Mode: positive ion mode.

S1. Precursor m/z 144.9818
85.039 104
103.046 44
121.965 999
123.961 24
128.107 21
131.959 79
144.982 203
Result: Likely inorganic or metal-containing ion. Elutes at 584 s.

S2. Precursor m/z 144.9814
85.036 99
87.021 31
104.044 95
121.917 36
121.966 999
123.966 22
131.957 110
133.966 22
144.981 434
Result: The ion is C2H7ClO3P+. This scan alone may not settle the call. Much of the strong signal is not assigned to this ion. Elutes at 585 s.

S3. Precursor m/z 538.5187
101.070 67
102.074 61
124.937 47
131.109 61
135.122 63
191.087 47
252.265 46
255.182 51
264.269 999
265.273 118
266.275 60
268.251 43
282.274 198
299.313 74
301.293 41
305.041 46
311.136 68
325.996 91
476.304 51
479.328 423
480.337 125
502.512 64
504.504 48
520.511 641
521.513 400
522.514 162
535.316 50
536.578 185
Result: The ion is C34H68NO3+. Elutes at 590 s.

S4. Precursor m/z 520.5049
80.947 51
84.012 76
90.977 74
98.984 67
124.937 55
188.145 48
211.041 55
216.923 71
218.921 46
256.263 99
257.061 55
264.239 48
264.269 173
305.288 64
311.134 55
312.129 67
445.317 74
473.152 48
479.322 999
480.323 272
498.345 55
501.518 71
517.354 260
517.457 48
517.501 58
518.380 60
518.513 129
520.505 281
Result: The ion is C34H66NO2+. This scan alone may not settle the call. Much of the strong signal is not assigned to this ion. Elutes at 591 s.

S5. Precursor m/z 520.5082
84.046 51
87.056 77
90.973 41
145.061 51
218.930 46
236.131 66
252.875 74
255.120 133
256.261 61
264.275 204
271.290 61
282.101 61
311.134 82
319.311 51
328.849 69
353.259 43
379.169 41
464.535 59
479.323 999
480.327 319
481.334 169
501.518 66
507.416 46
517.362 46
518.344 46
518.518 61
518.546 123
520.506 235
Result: The ion is C34H66NO2+. This scan alone may not settle the call. Much of the strong signal is not assigned to this ion. Elutes at 592 s.

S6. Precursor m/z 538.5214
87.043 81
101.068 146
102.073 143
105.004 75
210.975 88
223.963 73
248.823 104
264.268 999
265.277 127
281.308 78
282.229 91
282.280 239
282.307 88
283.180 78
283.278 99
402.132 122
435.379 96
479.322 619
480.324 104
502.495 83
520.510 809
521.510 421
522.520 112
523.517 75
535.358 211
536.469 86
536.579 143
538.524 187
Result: The ion is C34H68NO3+. This scan alone may not settle the call. Elutes at 592 s.

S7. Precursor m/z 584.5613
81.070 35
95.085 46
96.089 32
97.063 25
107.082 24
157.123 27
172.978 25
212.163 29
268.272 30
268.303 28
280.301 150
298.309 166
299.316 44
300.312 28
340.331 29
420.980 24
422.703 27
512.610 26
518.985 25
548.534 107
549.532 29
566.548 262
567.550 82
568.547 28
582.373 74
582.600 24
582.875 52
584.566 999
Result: Mass differences fit H2O to 566.548. Small ions: 95.085 C7H11+, 81.070 C6H9+. Formula: undetermined. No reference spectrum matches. Elutes at 594 s.

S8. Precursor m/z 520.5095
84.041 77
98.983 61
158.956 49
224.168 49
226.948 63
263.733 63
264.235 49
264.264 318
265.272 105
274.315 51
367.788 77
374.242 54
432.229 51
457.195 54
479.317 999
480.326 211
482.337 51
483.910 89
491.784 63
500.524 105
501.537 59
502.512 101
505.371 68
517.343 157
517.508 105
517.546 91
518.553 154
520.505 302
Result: The ion is C34H66NO2+. This scan alone may not settle the call. Much of the strong signal is not assigned to this ion. Elutes at 594 s.

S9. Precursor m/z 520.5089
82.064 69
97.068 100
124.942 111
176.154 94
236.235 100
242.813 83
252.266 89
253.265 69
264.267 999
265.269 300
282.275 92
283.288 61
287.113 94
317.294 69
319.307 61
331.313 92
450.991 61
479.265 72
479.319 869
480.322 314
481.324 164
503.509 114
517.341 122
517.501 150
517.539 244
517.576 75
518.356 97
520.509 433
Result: The ion is C34H66NO2+. Much of the strong signal is not assigned to this ion. Elutes at 595 s.

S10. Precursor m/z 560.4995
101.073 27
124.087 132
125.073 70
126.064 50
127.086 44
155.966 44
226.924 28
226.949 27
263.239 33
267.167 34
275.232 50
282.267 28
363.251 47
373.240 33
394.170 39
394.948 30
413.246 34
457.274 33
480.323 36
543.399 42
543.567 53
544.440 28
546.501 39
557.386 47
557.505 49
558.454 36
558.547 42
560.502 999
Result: Tentative composition C36H66NO3+. This scan alone may not settle the call. Elutes at 595 s.

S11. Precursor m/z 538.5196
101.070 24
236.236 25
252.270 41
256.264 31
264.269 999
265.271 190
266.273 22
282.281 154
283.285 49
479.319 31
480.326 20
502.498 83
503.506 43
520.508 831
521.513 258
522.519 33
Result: The ion is C34H68NO3+. This scan alone may not settle the call. Elutes at 596 s.

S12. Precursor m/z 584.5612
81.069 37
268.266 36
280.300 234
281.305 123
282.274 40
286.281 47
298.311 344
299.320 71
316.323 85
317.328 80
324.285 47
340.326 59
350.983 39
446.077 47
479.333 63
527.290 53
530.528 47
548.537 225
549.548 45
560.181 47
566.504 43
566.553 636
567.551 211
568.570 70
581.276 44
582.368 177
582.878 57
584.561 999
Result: Mass differences fit 2 H2O to 548.537. Small ions: 81.069 C6H9+. Formula: undetermined. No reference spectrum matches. Elutes at 596 s.

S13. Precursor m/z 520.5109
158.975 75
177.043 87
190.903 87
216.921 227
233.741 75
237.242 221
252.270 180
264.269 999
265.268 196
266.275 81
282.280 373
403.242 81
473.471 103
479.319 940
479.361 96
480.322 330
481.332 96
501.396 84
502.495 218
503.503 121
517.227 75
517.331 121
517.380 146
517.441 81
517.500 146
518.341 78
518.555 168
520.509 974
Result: The ion is C34H66NO2+. This scan alone may not settle the call. Elutes at 597 s.

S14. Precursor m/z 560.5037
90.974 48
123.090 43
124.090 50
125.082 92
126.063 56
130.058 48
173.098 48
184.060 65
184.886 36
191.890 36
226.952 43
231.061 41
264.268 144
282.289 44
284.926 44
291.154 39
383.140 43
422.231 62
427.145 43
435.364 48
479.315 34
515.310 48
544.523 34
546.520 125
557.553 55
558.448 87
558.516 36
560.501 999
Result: Tentative composition C36H66NO3+. Elutes at 597 s.

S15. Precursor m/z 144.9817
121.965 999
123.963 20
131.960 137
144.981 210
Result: Likely inorganic or metal-containing ion. Elutes at 599 s.

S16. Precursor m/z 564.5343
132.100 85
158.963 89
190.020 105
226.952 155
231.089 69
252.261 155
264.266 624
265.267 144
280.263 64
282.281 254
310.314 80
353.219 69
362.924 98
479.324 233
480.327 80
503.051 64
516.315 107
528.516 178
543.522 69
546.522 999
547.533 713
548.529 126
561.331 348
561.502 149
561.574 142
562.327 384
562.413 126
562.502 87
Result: The ion is C36H70NO3+. This scan alone may not settle the call. Elutes at 599 s.

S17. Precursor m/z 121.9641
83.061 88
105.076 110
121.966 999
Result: Likely inorganic or metal-containing ion. This scan alone may not settle the call. Elutes at 601 s.

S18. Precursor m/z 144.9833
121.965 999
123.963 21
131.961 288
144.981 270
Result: Likely inorganic or metal-containing ion. Elutes at 610 s.

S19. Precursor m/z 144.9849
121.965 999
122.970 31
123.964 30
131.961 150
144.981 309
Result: Likely inorganic or metal-containing ion. This scan alone may not settle the call. Elutes at 612 s.

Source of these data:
Source: Homo sapiens
Mass spectrometer: maXis
Study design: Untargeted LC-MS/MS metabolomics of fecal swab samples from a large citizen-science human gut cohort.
Clinical group: unhealthy (not otherwise specified)
Extract: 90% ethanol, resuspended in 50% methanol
Material: feces
Title: AmericanGut3K dataset
Tags: Fecal
Repository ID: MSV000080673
